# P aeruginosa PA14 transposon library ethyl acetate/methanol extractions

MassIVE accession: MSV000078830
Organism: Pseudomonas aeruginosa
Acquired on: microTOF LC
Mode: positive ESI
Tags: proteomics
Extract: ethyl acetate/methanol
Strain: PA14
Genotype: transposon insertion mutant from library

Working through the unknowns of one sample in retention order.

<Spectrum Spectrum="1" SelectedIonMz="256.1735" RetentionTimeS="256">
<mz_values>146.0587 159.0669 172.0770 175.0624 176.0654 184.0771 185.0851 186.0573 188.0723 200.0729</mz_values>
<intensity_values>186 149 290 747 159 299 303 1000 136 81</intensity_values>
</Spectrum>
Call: Ion formula probably C17H22NO+. Much of the strong signal is not assigned to this ion.

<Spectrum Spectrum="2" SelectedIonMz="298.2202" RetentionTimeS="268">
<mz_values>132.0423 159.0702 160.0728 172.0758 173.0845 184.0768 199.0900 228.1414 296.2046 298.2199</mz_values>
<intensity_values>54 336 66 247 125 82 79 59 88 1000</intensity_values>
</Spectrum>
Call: Ion formula probably C20H28NO+. This scan alone may not settle the call.

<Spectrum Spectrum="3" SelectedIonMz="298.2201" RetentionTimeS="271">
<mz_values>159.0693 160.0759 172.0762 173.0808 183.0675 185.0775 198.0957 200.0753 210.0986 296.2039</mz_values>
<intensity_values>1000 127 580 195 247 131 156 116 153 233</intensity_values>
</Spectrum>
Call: Ion C20H28NO+, likely [M+H]+ of C20H27NO; structure open. This scan alone may not settle the call. Confidence 0.81.
Peaks: m/z 160.0759 C10H10NO+ loss of C10H18; m/z 172.0762 C11H10NO+ loss of C9H18

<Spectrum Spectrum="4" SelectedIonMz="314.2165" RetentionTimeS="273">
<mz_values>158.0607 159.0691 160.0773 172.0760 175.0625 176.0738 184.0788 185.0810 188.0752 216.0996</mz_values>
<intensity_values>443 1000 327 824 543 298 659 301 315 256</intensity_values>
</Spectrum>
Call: Ion C20H28NO2+, likely [M+H]+ of C20H27NO2; structure open. Confidence 0.73.
Peaks: m/z 158.0607 C10H8NO+ loss of C10H20O; m/z 160.0773 C10H10NO+ loss of C10H18O; m/z 172.0760 C11H10NO+ loss of C9H18O; m/z 216.0996 C13H14NO2+ loss of C7H14

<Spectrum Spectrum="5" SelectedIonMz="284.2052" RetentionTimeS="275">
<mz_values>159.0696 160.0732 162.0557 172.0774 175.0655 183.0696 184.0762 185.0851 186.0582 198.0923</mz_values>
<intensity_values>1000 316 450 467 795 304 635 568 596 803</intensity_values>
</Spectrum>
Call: Reads as calcium adduct ion (CaC15H32O2+). This scan alone may not settle the call. Confidence 0.70.

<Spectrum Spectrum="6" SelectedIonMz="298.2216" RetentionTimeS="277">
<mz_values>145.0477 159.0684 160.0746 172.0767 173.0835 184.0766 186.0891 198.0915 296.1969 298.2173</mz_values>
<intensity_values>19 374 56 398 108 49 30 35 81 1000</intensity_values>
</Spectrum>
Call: [M+H]+ of C20H27NO; a weak lead is CCCCCCCCC=CCc1cc(=O)c2ccccc2[nH]1 or something close to it. Confidence 0.52.
Peaks: m/z 172.0767 C11H10NO+ loss of C9H18; m/z 184.0766 C12H10NO+ loss of C8H18; m/z 186.0891 C12H12NO+ loss of C8H16; m/z 198.0915 C13H12NO+ loss of C7H16; m/z 298.2173 precursor
Structure candidates for C20H27NO [M+H]+, most likely first: CCCCCCCCC=CCc1cc(=O)c2ccccc2[nH]1 52%; 2-[(E)-dec-1-enyl]-1-methylquinolin-4-one, CCCCCCCCC=Cc1cc(=O)c2ccccc2n1C 6%; 2-octyl-1-prop-1-enylquinolin-4-one, CC=Cn1c(CCCCCCCC)cc(=O)c2ccccc21 4%; something else 38%

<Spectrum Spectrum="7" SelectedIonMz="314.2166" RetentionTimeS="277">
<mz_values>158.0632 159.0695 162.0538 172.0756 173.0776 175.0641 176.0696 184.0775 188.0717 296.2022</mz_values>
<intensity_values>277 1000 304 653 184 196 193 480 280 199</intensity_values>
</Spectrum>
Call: Ion C20H28NO2+, likely [M+H]+ of C20H27NO2; structure open. Confidence 0.74.
Peaks: m/z 162.0538 C9H8NO2+ loss of C11H20; m/z 172.0756 C11H10NO+ loss of C9H18O; m/z 176.0696 C10H10NO2+ loss of C10H18; m/z 184.0775 C12H10NO+ loss of C8H18O; m/z 188.0717 C11H10NO2+ loss of C9H18; m/z 296.2022 C20H26NO+ loss of H2O

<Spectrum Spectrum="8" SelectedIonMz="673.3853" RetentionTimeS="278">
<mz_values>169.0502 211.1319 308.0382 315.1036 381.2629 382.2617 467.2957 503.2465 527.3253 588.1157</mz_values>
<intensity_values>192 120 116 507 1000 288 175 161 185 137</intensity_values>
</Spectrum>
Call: Ion formula probably C32H58NaO13+. This scan alone may not settle the call. Confidence 0.83.
Peaks: m/z 169.0502 C8H9O4+; m/z 527.3253 C28H47O9+ loss of C4H11NaO4
Structure candidates for C32H58O13 [M+Na]+, most likely first: Rha-Rha-C10-C10, CCCCCCCC(CC(=O)O)OC(=O)CC(CCCCCCC)OC1OC(C)C(O)C(O)C1OC1OC(C)C(O)C(O)C1O 28%; CCCCCCCC(CC(=O)O)OC(=O)CC(CCCCCCC)OC1OC(C)C(O)C(OC2OC(C)C(O)C(O)C2O)C1O 11%; CCCCCCCC(CC(=O)O)OC(=O)CC(CCCCCCC)OC1(OC2OC(C)C(O)C(O)C2O)COC(C)C(O)C1O 5%; CCCCCC(C)C(CC(=O)O)OC(=O)CC(OC1OC(C)C(O)C(O)C1OC1OC(C)C(O)C(O)C1O)C(C)CCCCC 4%; something else 52%

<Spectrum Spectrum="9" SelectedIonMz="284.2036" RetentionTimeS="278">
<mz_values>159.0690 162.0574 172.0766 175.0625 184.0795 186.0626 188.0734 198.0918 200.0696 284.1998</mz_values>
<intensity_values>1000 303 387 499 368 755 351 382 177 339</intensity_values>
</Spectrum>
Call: Ion C19H26NO+, likely [M+H]+ of C19H25NO; structure open. Much of the strong signal is not assigned to this ion.

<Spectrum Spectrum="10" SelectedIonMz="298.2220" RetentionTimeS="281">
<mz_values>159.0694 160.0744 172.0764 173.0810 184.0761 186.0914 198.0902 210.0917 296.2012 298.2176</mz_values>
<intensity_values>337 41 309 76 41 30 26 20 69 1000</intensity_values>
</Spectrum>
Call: [M+H]+ of C20H27NO; a weak lead is CCCCCCCCC=CCc1cc(=O)c2ccccc2[nH]1 or something close to it. Confidence 0.52.
Peaks: m/z 172.0764 C11H10NO+ loss of C9H18; m/z 184.0761 C12H10NO+ loss of C8H18; m/z 186.0914 C12H12NO+ loss of C8H16; m/z 198.0902 C13H12NO+ loss of C7H16; m/z 298.2176 precursor
Structure candidates for C20H27NO [M+H]+, most likely first: CCCCCCCCC=CCc1cc(=O)c2ccccc2[nH]1 52%; 2-[(E)-dec-1-enyl]-1-methylquinolin-4-one, CCCCCCCCC=Cc1cc(=O)c2ccccc2n1C 6%; 2-octyl-1-prop-1-enylquinolin-4-one, CC=Cn1c(CCCCCCCC)cc(=O)c2ccccc21 4%; something else 38%

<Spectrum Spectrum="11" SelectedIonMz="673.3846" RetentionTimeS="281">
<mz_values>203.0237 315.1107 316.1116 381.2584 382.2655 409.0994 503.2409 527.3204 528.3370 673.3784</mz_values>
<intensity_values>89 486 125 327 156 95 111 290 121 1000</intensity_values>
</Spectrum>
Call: [M+Na]+ of C32H58O13; a weak lead is Rha-Rha-C10-C10, CCCCCCCC(CC(=O)O)OC(=O)CC(CCCCCCC)OC1OC(C)C(O)C(O)C1OC1OC(C)C(O)C(O)C1O or something close to it. This scan alone may not settle the call. Confidence 0.59.
Peaks: m/z 381.2584 C20H38NaO5+; m/z 503.2409 C22H40NaO11+ loss of C10H18O2; m/z 673.3784 precursor
Structure candidates for C32H58O13 [M+Na]+, most likely first: Rha-Rha-C10-C10, CCCCCCCC(CC(=O)O)OC(=O)CC(CCCCCCC)OC1OC(C)C(O)C(O)C1OC1OC(C)C(O)C(O)C1O 59%; CCCCCCCC(CC(=O)O)OC(=O)CC(CCCCCCC)OC1OC(C)C(O)C(OC2OC(C)C(O)C(O)C2O)C1O 4%; CCCCCCCC(CC(=O)O)OC(=O)CC(CCCCCCC)OC1(OC2OC(C)C(O)C(O)C2O)COC(C)C(O)C1O 4%; CCCCCC(C)C(CC(=O)O)OC(=O)CC(OC1OC(C)C(O)C(O)C1OC1OC(C)C(O)C(O)C1O)C(C)CCCCC 3%; something else 30%

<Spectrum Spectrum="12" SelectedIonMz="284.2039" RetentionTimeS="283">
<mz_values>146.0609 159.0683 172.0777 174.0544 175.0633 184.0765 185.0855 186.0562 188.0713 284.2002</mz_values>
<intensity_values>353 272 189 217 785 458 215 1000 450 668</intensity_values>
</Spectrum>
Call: Reads as calcium adduct ion (CaC13H30N3O+). Confidence 0.91.

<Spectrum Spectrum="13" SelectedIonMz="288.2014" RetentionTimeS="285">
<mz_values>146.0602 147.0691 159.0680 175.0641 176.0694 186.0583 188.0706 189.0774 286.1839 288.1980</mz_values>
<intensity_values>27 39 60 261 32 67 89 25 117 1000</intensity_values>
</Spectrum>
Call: Reads as calcium adduct ion (CaC17H30N+). Confidence 0.56.

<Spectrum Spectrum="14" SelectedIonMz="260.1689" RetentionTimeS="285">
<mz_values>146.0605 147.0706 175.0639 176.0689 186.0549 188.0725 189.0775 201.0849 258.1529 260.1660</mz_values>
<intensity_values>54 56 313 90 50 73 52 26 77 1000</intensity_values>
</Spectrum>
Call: Ion C16H22NO2+, likely [M+H]+ of C16H21NO2; structure open. Confidence 0.75.
Peaks: m/z 146.0605 C9H8NO+ loss of C7H14O; m/z 188.0725 C11H10NO2+ loss of C5H12; m/z 260.1660 precursor
Structure candidates for C16H21NO2 [M+H]+, most likely first: 2-heptyl-3-hydroxy-4(1H)-Quinolone, CCCCCCCc1nc2ccccc2c(O)c1O 24%; something else 76%

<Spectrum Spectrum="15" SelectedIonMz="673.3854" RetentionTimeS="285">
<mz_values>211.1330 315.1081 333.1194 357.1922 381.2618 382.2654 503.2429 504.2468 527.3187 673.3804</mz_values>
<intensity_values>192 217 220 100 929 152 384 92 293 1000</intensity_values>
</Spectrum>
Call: [M+Na]+ of C32H58O13; a weak lead is Rha-Rha-C10-C10, CCCCCCCC(CC(=O)O)OC(=O)CC(CCCCCCC)OC1OC(C)C(O)C(O)C1OC1OC(C)C(O)C(O)C1O or something close to it. Confidence 0.63.
Peaks: m/z 211.1330 C12H19O3+; m/z 527.3187 C26H48NaO9+ loss of C6H10O4; m/z 673.3804 precursor
Structure candidates for C32H58O13 [M+Na]+, most likely first: Rha-Rha-C10-C10, CCCCCCCC(CC(=O)O)OC(=O)CC(CCCCCCC)OC1OC(C)C(O)C(O)C1OC1OC(C)C(O)C(O)C1O 63%; CCCCCCCC(CC(=O)O)OC(=O)CC(CCCCCCC)OC1OC(C)C(O)C(OC2OC(C)C(O)C(O)C2O)C1O 6%; CCCCCCCC(CC(=O)O)OC(=O)CC(CCCCCCC)OC1(OC2OC(C)C(O)C(O)C2O)COC(C)C(O)C1O 5%; CCCCCC(C)C(CC(=O)O)OC(=O)CC(OC1OC(C)C(O)C(O)C1OC1OC(C)C(O)C(O)C1O)C(C)CCCCC 4%; something else 22%

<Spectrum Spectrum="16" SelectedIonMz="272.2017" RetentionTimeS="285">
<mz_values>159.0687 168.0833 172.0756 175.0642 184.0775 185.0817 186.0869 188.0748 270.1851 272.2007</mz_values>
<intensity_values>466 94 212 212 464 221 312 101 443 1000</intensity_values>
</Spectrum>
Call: Ion formula probably C18H26NO+. This scan alone may not settle the call.

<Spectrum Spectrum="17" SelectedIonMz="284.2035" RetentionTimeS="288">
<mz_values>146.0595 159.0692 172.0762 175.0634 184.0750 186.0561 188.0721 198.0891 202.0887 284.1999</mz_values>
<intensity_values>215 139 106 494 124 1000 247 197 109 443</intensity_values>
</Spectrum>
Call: Reads as calcium adduct ion (CaC13H30N3O+). Confidence 0.91.

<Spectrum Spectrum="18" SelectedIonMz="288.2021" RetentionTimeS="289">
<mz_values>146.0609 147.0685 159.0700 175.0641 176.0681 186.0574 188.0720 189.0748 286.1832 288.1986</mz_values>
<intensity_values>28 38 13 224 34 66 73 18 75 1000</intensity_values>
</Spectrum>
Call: Reads as magnesium adduct ion (MgC14H29N2ONa+). Confidence 0.58.

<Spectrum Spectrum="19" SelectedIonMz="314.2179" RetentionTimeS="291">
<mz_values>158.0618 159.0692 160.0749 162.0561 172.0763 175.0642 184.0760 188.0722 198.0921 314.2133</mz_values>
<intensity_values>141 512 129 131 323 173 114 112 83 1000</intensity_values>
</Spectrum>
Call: Reads as calcium adduct ion (CaC17H33NNa+). Confidence 0.66.

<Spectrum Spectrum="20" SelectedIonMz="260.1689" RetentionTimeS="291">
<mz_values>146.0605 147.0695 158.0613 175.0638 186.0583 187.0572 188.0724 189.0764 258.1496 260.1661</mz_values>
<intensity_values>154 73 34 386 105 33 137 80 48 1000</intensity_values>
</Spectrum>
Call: Ion C16H22NO2+, likely [M+H]+ of C16H21NO2; structure open. Confidence 0.74.
Peaks: m/z 146.0605 C9H8NO+ loss of C7H14O; m/z 158.0613 C10H8NO+ loss of C6H14O; m/z 188.0724 C11H10NO2+ loss of C5H12; m/z 260.1661 precursor
Structure candidates for C16H21NO2 [M+H]+, most likely first: 2-heptyl-3-hydroxy-4(1H)-Quinolone, CCCCCCCc1nc2ccccc2c(O)c1O 24%; something else 76%

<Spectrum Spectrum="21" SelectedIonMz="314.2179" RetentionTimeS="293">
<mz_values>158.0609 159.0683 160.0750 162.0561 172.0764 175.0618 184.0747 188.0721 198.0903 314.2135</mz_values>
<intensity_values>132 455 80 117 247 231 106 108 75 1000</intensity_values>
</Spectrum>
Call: Reads as calcium adduct ion (CaC17H33NNa+). Confidence 0.66.

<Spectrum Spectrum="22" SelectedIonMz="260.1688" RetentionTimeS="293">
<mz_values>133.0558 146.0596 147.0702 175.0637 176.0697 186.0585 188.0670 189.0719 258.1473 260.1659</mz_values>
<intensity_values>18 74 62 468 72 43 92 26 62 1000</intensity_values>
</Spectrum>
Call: Ion C16H22NO2+, likely [M+H]+ of C16H21NO2; structure open. Confidence 0.77.
Peaks: m/z 146.0596 C9H8NO+ loss of C7H14O; m/z 260.1659 precursor
Structure candidates for C16H21NO2 [M+H]+, most likely first: 2-heptyl-3-hydroxy-4(1H)-Quinolone, CCCCCCCc1nc2ccccc2c(O)c1O 25%; something else 75%

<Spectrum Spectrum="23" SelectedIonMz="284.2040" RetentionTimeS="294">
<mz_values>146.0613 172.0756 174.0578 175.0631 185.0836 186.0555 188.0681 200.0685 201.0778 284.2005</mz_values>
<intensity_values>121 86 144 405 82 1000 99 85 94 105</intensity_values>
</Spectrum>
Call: Ion formula probably C19H26NO+. This scan alone may not settle the call. Much of the strong signal is not assigned to this ion.

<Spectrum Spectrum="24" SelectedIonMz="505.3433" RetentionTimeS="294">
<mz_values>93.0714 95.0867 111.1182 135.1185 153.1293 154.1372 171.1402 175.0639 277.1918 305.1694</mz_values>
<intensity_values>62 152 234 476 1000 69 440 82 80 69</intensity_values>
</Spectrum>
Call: Likely Rha-C10-C10, CCCCCCCC(CC(=O)O)OC(=O)CC(CCCCCCC)OC1OC(C)C(O)C(O)C1O or a close isomer (C26H48O9, [M+H]+). Much of the strong signal is not assigned to this ion.

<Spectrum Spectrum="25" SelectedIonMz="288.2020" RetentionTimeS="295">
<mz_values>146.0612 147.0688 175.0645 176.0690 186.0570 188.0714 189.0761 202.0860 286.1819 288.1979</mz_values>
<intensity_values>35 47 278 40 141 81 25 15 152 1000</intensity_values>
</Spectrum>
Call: Reads as calcium adduct ion (CaC17H30N+). Confidence 0.56.

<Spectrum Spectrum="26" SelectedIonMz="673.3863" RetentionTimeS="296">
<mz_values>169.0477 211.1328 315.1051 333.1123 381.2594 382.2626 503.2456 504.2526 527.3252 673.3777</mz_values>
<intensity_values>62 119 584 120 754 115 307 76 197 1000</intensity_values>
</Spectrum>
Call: [M+Na]+ of C32H58O13; a weak lead is Rha-Rha-C10-C10, CCCCCCCC(CC(=O)O)OC(=O)CC(CCCCCCC)OC1OC(C)C(O)C(O)C1OC1OC(C)C(O)C(O)C1O or something close to it. Likely class: Fatty Acyls. Confidence 0.63.
Structure candidates for C32H58O13 [M+Na]+, most likely first: Rha-Rha-C10-C10, CCCCCCCC(CC(=O)O)OC(=O)CC(CCCCCCC)OC1OC(C)C(O)C(O)C1OC1OC(C)C(O)C(O)C1O 63%; CCCCCCCC(CC(=O)O)OC(=O)CC(CCCCCCC)OC1OC(C)C(O)C(OC2OC(C)C(O)C(O)C2O)C1O 6%; CCCCCCCC(CC(=O)O)OC(=O)CC(CCCCCCC)OC1(OC2OC(C)C(O)C(O)C2O)COC(C)C(O)C1O 5%; CCCCCC(C)C(CC(=O)O)OC(=O)CC(OC1OC(C)C(O)C(O)C1OC1OC(C)C(O)C(O)C1O)C(C)CCCCC 4%; something else 22%

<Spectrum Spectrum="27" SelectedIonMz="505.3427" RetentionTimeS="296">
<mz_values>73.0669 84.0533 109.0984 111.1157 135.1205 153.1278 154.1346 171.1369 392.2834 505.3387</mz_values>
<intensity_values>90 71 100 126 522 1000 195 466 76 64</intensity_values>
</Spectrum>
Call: Likely Rha-C10-C10, CCCCCCCC(CC(=O)O)OC(=O)CC(CCCCCCC)OC1OC(C)C(O)C(O)C1O or a close isomer (C26H48O9, [M+H]+). Confidence 0.78.
Peaks: m/z 111.1157 C8H15+; m/z 153.1278 C10H17O+; m/z 171.1369 C10H19O2+; m/z 505.3387 precursor
Structure candidates for C26H48O9 [M+H]+, most likely first: Rha-C10-C10, CCCCCCCC(CC(=O)O)OC(=O)CC(CCCCCCC)OC1OC(C)C(O)C(O)C1O 78%; something else 22%

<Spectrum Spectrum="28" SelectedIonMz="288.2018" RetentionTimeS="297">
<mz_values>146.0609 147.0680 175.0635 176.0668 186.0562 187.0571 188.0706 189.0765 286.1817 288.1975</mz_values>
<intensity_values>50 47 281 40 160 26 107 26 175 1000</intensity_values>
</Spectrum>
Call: Reads as calcium adduct ion (CaC17H30N+). Confidence 0.56.

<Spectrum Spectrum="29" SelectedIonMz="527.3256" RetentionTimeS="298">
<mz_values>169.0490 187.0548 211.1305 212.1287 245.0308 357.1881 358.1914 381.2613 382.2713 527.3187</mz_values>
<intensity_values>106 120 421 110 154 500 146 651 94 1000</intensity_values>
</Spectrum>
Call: Likely Rha-C10-C10, CCCCCCCC(CC(=O)O)OC(=O)CC(CCCCCCC)OC1OC(C)C(O)C(O)C1O or a close isomer (C26H48O9, [M+Na]+). Confidence 0.77.
Peaks: m/z 381.2613 C20H38NaO5+ loss of C6H10O4; m/z 527.3187 precursor
Structure candidates for C26H48O9 [M+Na]+, most likely first: Rha-C10-C10, CCCCCCCC(CC(=O)O)OC(=O)CC(CCCCCCC)OC1OC(C)C(O)C(O)C1O 77%; something else 23%

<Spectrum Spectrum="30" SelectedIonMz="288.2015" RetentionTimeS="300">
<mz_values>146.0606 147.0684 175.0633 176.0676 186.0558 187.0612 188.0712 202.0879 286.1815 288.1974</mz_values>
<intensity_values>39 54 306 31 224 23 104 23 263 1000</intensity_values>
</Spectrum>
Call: Reads as calcium adduct ion (CaC17H30N+). Confidence 0.56.
